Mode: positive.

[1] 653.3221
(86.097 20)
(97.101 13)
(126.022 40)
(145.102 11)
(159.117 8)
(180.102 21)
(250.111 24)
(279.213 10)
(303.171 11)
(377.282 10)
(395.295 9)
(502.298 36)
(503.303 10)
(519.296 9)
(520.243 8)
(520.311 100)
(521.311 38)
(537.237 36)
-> Small ions: 159.117 C12H15+, 145.102 C11H13+, 97.101 C7H13+, 86.097 C5H12N+. Retention 3.5 min.

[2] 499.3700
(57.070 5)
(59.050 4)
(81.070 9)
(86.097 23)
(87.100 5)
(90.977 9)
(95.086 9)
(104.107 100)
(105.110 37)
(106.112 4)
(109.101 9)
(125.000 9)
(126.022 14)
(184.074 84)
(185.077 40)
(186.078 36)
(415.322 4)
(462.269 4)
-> Small ions: 109.101 C8H13+, 104.107 C5H14NO+, 95.086 C7H11+, 86.097 C5H12N+, 81.070 C6H9+, 57.070 C4H9+. Retention 5.2 min.

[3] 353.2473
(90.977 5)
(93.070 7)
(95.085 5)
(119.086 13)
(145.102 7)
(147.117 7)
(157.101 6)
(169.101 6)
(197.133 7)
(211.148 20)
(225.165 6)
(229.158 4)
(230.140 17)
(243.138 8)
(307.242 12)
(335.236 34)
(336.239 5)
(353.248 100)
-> C24H33O2+; most likely C24H36O4 as [M+H-2H2O]+. No structure assigned. Retention 4.8 min.
Annotated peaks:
- 353.248 precursor
- 335.236 C24H31O+ loss of H2O
- 307.242 C23H31+ loss of CH2O2
- 243.138 C16H19O2+
- 229.158 C16H21O+
- 225.165 C17H21+
- 211.148 C16H19+
- 197.133 C15H17+
- 169.101 C13H13+
- 157.101 C12H13+
- 147.117 C11H15+
- 145.102 C11H13+
- 119.086 C9H11+
- 95.085 C7H11+
- 93.070 C7H9+
Structure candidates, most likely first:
- 3,12-Diketocholanic acid, CC(CCC(=O)O)C1CCC2C3CCC4CC(=O)CCC4(C)C3CC(=O)C12C as [M+H-2H2O]+, p=46%
- 3-Oxo-5beta-chola-8(14),11-dien-24-oic Acid, CC(CCC(=O)O)C1CCC2=C3CCC4CC(=O)CCC4(C)C3C=CC21C as [M+H-H2O]+, p=6%
- 7,12-Dioxo-5beta-cholan-24-oic acid, CC(CCC(=O)O)C1CCC2C3C(=O)CC4CCCCC4(C)C3CC(=O)C12C as [M+H-2H2O]+, p=3%
- something else, p=45%

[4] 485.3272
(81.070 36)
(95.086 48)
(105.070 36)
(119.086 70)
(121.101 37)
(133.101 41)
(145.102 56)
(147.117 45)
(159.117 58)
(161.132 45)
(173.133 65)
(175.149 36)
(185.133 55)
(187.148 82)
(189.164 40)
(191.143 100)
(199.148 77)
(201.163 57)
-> Small ions: 173.133 C13H17+, 161.132 C12H17+, 159.117 C12H15+, 147.117 C11H15+, 145.102 C11H13+, 133.101 C10H13+, 121.101 C9H13+, 119.086 C9H11+, 105.070 C8H9+, 95.086 C7H11+, 81.070 C6H9+. Retention 3.4 min.

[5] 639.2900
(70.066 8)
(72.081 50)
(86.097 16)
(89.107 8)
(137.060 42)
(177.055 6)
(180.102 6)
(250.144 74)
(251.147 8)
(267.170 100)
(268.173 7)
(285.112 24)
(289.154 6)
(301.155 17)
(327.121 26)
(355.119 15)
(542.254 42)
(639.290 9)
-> Small ions: 89.107 C4H13N2+, 86.097 C5H12N+, 72.081 C4H10N+, 70.066 C4H8N+. Retention 3.4 min.

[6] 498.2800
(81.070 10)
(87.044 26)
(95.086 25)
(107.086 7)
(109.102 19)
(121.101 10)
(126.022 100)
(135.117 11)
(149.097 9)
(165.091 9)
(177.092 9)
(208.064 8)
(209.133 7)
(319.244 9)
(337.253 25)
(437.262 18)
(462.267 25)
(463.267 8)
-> Candidate ion formulas, none certain: C26H45NO4PS+ 0.10. Small ions: 149.097 C10H13O+, 135.117 C10H15+, 121.101 C9H13+, 109.102 C8H13+, 107.086 C8H11+, 95.086 C7H11+, 87.044 C4H7O2+, 81.070 C6H9+. Retention 5.0 min.

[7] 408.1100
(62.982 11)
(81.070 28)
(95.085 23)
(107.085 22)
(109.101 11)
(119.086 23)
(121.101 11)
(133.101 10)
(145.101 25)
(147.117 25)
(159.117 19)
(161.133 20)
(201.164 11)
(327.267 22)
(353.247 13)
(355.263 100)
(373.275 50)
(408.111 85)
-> Ion formula probably C18H19N5NaO3S+. Another ion of the same compound would help confirm this. Retention 4.5 min.
Annotated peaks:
- 408.111 precursor
- 161.133 C12H17+
- 159.117 C12H15+
- 147.117 C11H15+
- 145.101 C11H13+
- 133.101 C10H13+
- 121.101 C9H13+
- 119.086 C9H11+
- 109.101 C8H13+
- 107.085 C8H11+
- 95.085 C7H11+
- 81.070 C6H9+

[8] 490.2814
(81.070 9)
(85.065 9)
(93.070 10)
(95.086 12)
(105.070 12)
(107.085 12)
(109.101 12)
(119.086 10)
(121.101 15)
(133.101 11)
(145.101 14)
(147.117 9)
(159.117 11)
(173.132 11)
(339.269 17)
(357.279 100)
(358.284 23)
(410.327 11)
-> C24H44NO7S+; most likely C24H40O7S as [M+NH4]+. No structure assigned. Retention 3.7 min.

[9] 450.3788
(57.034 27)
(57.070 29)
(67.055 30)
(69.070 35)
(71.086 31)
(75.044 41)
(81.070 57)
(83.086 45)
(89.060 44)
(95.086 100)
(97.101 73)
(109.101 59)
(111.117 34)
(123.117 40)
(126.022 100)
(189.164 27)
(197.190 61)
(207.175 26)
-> C24H52NO6+; most likely C24H48O6 as [M+NH4]+. No structure assigned. Retention 5.5 min.
Annotated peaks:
- 207.175 C14H23O+
- 197.190 C13H25O+
- 189.164 C14H21+
- 123.117 C9H15+
- 111.117 C8H15+
- 109.101 C8H13+
- 97.101 C7H13+
- 95.086 C7H11+
- 83.086 C6H11+
- 81.070 C6H9+
- 75.044 C3H7O2+
- 71.086 C5H11+
- 69.070 C5H9+
- 67.055 C5H7+
- 57.070 C4H9+
- 57.034 C3H5O+

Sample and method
Organism or sample type: Mus musculus
Acquired on: Q Exactive
Preparation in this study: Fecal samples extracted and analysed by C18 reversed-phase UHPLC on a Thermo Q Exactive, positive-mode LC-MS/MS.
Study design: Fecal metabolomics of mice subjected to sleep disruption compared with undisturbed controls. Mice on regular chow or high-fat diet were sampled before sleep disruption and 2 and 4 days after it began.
Run details: strain: C57BL/6N; latitude and longitude as deposited: 42.06 N, 87.67 W; time: day 4 of sleep disruption; material: feces; medium: high-fat diet; treatment: control (no sleep disruption); method: C18 RP UHPLC, Q Exactive, positive mode
Data set: ONR MouseStudy
